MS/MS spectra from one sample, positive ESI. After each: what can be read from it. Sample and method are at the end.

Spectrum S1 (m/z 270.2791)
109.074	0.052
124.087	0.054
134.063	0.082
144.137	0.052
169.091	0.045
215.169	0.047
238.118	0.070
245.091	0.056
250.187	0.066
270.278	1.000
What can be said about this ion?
Composition C17H36NO+; not identified further. This scan alone may not settle the call. Observed at 8.2 min.

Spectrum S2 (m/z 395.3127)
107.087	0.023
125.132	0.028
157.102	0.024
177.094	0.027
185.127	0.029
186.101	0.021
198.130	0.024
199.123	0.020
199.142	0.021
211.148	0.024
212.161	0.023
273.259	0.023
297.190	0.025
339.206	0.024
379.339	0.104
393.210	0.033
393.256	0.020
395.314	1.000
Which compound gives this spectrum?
Best ion formula, uncertain: C22H44NaO4+. Another ion of the same compound would help confirm this. Observed at 8.2 min.

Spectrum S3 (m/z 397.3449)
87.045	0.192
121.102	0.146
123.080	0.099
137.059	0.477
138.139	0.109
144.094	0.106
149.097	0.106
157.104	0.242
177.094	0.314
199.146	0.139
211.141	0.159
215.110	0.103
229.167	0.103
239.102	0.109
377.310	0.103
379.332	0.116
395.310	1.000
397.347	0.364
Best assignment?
Best ion formula, uncertain: C28H45O+. This scan alone may not settle the call. Much of the strong signal is not assigned to this ion. Observed at 8.2 min.

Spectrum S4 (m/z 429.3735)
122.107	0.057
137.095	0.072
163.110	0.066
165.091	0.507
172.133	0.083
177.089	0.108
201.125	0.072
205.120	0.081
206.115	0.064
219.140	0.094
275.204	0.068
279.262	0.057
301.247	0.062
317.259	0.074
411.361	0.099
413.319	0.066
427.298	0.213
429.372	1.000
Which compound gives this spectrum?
Best ion formula, uncertain: C29H49O2+. Observed at 8.3 min.

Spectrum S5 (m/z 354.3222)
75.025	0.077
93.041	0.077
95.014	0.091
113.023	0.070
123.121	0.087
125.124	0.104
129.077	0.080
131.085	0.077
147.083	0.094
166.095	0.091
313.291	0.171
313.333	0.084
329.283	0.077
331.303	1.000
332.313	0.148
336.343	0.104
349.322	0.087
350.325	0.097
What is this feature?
Fragments with one fitting formula: 131.085 C10H11+, 113.023 C5H5O3+. Observed at 8.3 min.

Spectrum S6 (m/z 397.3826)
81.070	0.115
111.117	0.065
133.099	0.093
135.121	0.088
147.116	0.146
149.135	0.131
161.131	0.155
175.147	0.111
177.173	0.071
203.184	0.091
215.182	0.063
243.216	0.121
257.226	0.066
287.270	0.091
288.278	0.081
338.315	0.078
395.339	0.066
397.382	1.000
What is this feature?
Best ion formula, uncertain: C29H49+. Observed at 8.3 min.

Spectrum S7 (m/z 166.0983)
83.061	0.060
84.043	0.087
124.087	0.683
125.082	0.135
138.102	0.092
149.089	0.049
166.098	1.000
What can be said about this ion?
Ion C8H12N3O+, likely [M+H]+ of C8H11N3O; structure open. Confidence 0.82. Observed at 8.3 min.
Fragment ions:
83.061 C4H7N2+ (loss of C4H5NO)
84.043 C4H6NO+ (loss of C4H6N2)
124.087 C6H10N3+ (loss of C2H2O)
138.102 C7H12N3+ (loss of CO)
166.098 C8H12N3O+ precursor
Possible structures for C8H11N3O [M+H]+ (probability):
N-(2,4-diaminophenyl)acetamide, CC(=O)Nc1ccc(N)cc1N, p=6%
CC(=O)Nc1ccc(C)c(N)n1 (in silico), p=5%
CC(=O)Nc1nc(N)ccc1C (in silico), p=4%
CC(=O)Nc1cc(C)cc(N)n1 (in silico), p=4%
not listed, p=81%

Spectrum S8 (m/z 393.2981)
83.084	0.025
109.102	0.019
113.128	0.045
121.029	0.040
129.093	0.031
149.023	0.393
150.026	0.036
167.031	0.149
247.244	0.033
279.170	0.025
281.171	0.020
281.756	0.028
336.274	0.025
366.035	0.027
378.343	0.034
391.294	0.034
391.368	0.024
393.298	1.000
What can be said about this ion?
Best ion formula, uncertain: C24H41O4+. This scan alone may not settle the call. Confidence 0.79. Observed at 8.3 min.
Fragment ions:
83.084 C6H11+
109.102 C8H13+
121.029 C7H5O2+
149.023 C8H5O3+
393.298 C24H41O4+ precursor

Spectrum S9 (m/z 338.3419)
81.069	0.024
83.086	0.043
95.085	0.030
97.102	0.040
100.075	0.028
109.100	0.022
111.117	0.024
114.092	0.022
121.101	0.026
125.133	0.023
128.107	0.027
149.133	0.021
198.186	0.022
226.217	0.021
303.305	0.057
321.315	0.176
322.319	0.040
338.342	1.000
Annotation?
Tentatively the lipid FA 22:1 amide (C22H43NO, [M+H]+). Confidence 0.51. Observed at 8.4 min.
Fragment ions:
81.069 C6H9+
83.086 C6H11+
95.085 C7H11+
97.102 C7H13+
100.075 C5H10NO+
111.117 C8H15+
114.092 C6H12NO+
121.101 C9H13+
125.133 C9H17+
128.107 C7H14NO+
149.133 C11H17+ (loss of C11H27NO)
303.305 C22H39+ (loss of H2O + NH3)
321.315 C22H41O+ (loss of NH3)
338.342 C22H44NO+ precursor

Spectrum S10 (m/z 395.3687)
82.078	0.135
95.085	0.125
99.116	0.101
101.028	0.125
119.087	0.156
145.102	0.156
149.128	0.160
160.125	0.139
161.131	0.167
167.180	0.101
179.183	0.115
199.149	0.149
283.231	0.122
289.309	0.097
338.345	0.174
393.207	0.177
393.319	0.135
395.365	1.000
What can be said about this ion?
Best ion formula, uncertain: C29H47+. This scan alone may not settle the call. Observed at 8.4 min.

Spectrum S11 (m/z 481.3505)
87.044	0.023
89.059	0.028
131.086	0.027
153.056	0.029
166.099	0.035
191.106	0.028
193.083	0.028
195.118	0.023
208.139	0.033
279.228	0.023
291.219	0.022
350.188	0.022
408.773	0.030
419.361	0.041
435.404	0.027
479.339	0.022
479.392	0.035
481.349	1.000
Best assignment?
Best ion formula, uncertain: C26H50NaO6+. Another ion of the same compound would help confirm this. Observed at 8.4 min.

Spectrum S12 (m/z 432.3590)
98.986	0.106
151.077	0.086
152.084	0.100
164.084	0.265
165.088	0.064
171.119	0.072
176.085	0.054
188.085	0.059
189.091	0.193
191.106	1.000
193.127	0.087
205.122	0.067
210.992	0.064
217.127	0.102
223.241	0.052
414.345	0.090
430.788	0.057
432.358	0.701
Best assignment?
Candidate ion formulas, none certain: C26H46N3O2+ (score 0.24, explains 30%). Observed at 8.4 min.

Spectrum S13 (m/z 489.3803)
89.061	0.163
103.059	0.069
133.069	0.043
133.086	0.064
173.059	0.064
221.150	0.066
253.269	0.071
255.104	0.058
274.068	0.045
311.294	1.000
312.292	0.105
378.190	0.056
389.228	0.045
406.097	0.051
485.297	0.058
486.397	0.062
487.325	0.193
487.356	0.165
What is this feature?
Composition C27H53O7+; not identified further. This scan alone may not settle the call. Confidence 0.94. Observed at 8.5 min.
Fragment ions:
173.059 C11H9O2+
311.294 C20H39O2+ (loss of C7H14O5)

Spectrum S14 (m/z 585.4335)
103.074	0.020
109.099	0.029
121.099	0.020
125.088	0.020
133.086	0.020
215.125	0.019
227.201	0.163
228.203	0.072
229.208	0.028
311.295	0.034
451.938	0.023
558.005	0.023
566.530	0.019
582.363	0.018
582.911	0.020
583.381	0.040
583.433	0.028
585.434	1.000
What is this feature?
Best ion formula, uncertain: C33H61O8+. This scan alone may not settle the call. Observed at 8.5 min.

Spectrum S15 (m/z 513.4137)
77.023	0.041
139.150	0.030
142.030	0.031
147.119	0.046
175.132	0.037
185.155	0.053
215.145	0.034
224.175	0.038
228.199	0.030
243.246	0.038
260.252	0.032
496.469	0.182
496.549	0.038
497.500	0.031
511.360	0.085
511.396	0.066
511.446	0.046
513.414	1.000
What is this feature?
Best ion formula, uncertain: C28H58NaO6+. Another ion of the same compound would help confirm this. Observed at 8.5 min.

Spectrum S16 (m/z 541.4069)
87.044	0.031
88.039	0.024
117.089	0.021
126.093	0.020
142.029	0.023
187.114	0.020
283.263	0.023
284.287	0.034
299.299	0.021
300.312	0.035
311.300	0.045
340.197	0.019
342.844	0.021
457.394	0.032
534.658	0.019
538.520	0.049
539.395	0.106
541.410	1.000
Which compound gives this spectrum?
Fragments with one fitting formula: 88.039 C3H6NO2+, 87.044 C4H7O2+. Observed at 8.6 min.

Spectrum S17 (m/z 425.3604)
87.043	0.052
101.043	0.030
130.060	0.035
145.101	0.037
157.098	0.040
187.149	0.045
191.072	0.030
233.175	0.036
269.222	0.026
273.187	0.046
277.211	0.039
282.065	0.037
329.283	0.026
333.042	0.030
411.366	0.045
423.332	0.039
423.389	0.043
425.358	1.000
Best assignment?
Best ion formula, uncertain: C24H50NaO4+. Another ion of the same compound would help confirm this. Observed at 8.6 min.

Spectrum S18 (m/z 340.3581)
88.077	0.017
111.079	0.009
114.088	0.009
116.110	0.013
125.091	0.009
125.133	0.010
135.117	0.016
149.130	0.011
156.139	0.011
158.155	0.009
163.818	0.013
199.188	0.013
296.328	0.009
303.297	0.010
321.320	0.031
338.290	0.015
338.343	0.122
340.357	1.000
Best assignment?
Composition C22H46NO+; not identified further. This scan alone may not settle the call. Observed at 8.6 min.

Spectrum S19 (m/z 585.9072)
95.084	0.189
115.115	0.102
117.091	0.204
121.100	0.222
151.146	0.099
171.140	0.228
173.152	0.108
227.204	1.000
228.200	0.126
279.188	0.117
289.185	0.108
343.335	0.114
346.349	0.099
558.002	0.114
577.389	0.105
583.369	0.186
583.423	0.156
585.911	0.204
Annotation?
Fragments with one fitting formula: 121.100 C9H13+, 117.091 C6H13O2+. Observed at 8.6 min.

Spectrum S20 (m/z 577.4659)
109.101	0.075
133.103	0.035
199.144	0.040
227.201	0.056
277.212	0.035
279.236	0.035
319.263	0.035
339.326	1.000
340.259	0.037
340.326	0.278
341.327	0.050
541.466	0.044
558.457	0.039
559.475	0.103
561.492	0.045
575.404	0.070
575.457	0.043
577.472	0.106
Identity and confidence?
Best ion formula, uncertain: C32H65O8+. This scan alone may not settle the call. Confidence 0.81. Observed at 8.6 min.
Fragment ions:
109.101 C8H13+
227.201 C14H27O2+
339.326 C22H43O2+
577.472 C32H65O8+ precursor
Possible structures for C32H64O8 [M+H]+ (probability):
CCCCCCCCCCCCCCCCCC(=O)OCCCCOCCOCCOCCOCCOCCO, p=10%
CCCCCCCCC=CCCCCCCCCOCCOCCOCCOCCOCCOCCOCCO, p=3%
not listed, p=87%

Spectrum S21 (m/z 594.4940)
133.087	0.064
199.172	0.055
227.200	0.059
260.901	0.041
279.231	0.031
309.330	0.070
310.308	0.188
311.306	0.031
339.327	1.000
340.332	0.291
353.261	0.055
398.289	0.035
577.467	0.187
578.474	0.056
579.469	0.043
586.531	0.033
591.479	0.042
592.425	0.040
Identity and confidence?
Ion C32H68NO8+, likely [M+NH4]+ of C32H64O8; structure open. Observed at 8.6 min.

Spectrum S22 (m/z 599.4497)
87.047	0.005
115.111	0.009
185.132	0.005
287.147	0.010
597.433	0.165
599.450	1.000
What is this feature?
Best ion formula, uncertain: C32H64NaO8+. Another ion of the same compound would help confirm this. Observed at 8.7 min.

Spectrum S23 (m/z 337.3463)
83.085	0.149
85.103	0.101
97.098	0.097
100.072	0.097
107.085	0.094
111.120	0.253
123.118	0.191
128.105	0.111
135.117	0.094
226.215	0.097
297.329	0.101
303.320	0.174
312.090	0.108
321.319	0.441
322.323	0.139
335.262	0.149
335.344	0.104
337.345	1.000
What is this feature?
Best ion formula, uncertain: C23H45O+. Observed at 8.7 min.

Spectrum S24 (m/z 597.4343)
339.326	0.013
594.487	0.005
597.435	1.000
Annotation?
Best ion formula, uncertain: C32H62NaO8+. Another ion of the same compound would help confirm this. Confidence 0.75. Observed at 8.7 min.
Fragment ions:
339.326 C22H43O2+
597.435 C32H62NaO8+ precursor

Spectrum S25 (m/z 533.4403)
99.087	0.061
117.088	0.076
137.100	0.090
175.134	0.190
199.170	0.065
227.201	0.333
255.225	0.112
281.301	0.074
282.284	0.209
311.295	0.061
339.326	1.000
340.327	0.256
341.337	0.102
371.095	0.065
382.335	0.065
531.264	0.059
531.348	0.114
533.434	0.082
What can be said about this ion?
Ion C30H61O7+, likely [M+H]+ of C30H60O7; structure open. This scan alone may not settle the call. Confidence 0.92. Observed at 8.7 min.
Fragment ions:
199.170 C12H23O2+
227.201 C14H27O2+
311.295 C20H39O2+
339.326 C22H43O2+ (loss of C8H18O5)
533.434 C30H61O7+ precursor
Possible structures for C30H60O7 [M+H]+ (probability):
CCCCCCCCCCCCCCCCCCCC(=O)OCCOCCOCCOCCOCCO (in silico), p=13%
not listed, p=87%

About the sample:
Sample origin: Homo sapiens
Acquired on: maXis
Study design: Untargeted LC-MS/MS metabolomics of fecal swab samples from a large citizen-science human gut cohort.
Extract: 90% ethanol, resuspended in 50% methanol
Clinical group: healthy
Material: feces
Title: AmericanGut3K dataset
